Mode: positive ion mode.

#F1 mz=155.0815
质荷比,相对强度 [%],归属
155.082,48,C7H11N2O2+ precursor
146.961,4,
131.982,11,
130.982,6,
128.951,3,
127.087,5,C6H11N2O+ loss of CO
116.966,6,
114.055,24,C5H8NO2+ loss of C2H3N
113.071,100,C5H9N2O+ loss of C2H2O
110.060,3,
82.066,6,C5H8N+ loss of C2H3NO2
70.066,7,C4H8N+ loss of C3H3NO2
68.050,3,
55.935,8,
51.941,3,
Annotation?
Likely formula C7H10N2O2 ([M+H]+, ion C7H11N2O2+). Confidence 0.85. RT 0.8 min.

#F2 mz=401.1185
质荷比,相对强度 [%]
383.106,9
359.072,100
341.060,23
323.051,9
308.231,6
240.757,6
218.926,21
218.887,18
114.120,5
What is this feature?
Mass differences fit C3H6 to 359.072. Ranked ion formulas (unconfirmed): C28H17O3+ (49% of fragment height). RT 0.8 min.

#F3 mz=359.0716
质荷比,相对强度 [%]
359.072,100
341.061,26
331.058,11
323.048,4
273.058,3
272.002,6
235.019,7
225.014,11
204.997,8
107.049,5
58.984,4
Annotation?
Mass differences fit H2O to 341.061. Low-mass fragments fit 107.049 C7H7O+. RT 0.9 min.

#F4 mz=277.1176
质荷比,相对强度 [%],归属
277.119,36,C14H17N2O4+ precursor
259.107,9,
249.122,4,
231.112,6,
224.239,9,
224.218,6,
155.082,12,C7H11N2O2+
154.073,8,
152.071,64,C8H10NO2+
136.076,6,C8H10NO+
135.044,7,C8H7O2+
134.060,7,C8H8NO+
125.071,11,C6H9N2O+
123.044,24,C7H7O2+
120.081,5,C8H10N+
113.072,5,C5H9N2O+
107.050,7,C7H7O+
99.133,4,
98.060,10,C5H8NO+
75.900,3,
70.066,100,C4H8N+
68.050,5,C4H6N+
Annotation?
Tentatively JS-3, O=C1NC(Cc2ccc(O)c(O)c2)C(=O)N2CCCC12 or a related isomer (C14H16N2O4, [M+H]+). Class: Carboxylic acids and derivatives. Confidence 0.63. RT 1.0 min.
Chance of each structure for C14H16N2O4 [M+H]+: JS-3, O=C1NC(Cc2ccc(O)c(O)c2)C(=O)N2CCCC12, p=63%; not listed, p=37%

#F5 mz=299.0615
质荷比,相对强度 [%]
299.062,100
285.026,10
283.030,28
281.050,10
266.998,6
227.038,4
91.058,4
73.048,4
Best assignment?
Reads as metal adduct ion. Confidence 0.52. RT 1.0 min.

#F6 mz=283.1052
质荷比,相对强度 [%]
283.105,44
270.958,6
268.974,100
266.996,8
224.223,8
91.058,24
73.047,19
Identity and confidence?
The ion is C14H16N2NaO3+. This ion alone may not settle the call. Some main peaks are unassigned, so the spectrum may be mixed. RT 1.1 min.

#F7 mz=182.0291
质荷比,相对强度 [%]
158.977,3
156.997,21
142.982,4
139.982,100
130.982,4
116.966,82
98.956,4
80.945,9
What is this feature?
Reads as inorganic or metal-containing ion. Confidence 0.80. RT 1.1 min.

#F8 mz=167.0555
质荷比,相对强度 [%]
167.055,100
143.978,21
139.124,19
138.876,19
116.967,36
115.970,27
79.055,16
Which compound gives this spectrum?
Reads as inorganic or metal-containing ion. A better scan would help confirm this. Confidence 0.78. RT 1.1 min.

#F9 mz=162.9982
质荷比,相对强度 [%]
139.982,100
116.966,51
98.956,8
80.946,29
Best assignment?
Reads as inorganic or metal-containing ion. Confidence 0.80. RT 1.2 min.

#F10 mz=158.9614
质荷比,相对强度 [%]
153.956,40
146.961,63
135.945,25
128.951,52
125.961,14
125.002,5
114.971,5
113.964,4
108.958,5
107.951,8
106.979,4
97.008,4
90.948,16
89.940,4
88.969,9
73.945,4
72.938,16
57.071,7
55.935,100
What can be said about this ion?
Reads as inorganic or metal-containing ion. Confidence 0.80. RT 1.2 min.

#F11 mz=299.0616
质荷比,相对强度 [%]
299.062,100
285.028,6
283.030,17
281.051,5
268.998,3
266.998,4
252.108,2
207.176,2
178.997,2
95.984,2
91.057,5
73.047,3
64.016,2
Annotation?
Reads as metal adduct ion. Confidence 0.52. RT 1.4 min.

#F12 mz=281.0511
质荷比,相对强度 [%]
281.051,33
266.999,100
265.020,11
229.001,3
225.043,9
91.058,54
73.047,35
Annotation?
Reads as siloxane background ion. Confidence 0.95. RT 1.4 min.

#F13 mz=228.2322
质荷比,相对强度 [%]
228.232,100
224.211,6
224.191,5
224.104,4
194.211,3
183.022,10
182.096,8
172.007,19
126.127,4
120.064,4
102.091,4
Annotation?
The ion is C14H30NO+. A better scan would help confirm this. RT 1.5 min.

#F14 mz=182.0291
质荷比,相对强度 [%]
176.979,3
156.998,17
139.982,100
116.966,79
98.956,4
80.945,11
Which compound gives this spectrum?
Reads as inorganic or metal-containing ion. Confidence 0.80. RT 1.5 min.

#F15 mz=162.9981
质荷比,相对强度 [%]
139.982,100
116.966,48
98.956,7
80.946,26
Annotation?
Reads as inorganic or metal-containing ion. Confidence 0.80. RT 1.6 min.

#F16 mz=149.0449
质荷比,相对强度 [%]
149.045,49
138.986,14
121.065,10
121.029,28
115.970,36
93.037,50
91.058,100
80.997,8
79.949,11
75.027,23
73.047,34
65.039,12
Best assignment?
Not annotated. RT 1.7 min.

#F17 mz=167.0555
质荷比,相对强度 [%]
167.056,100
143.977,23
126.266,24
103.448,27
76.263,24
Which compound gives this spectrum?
Reads as inorganic or metal-containing ion. A better scan would help confirm this. Confidence 0.78. RT 1.7 min.

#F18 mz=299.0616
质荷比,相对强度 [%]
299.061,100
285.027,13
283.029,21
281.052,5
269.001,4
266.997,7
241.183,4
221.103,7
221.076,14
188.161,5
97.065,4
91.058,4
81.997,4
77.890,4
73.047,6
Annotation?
Reads as metal adduct ion. Confidence 0.52. RT 1.7 min.

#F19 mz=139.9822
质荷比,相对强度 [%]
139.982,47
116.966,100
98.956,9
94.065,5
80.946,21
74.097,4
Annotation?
Reads as inorganic or metal-containing ion. Confidence 0.80. RT 1.7 min.

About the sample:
Organisms in the study include: Botrytis cinerea, Bacillus subtilis
Instrument: Q Exactive HF
Run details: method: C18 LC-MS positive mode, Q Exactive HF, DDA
Data set: Botrytis-Bacillus - Interaction
Tags: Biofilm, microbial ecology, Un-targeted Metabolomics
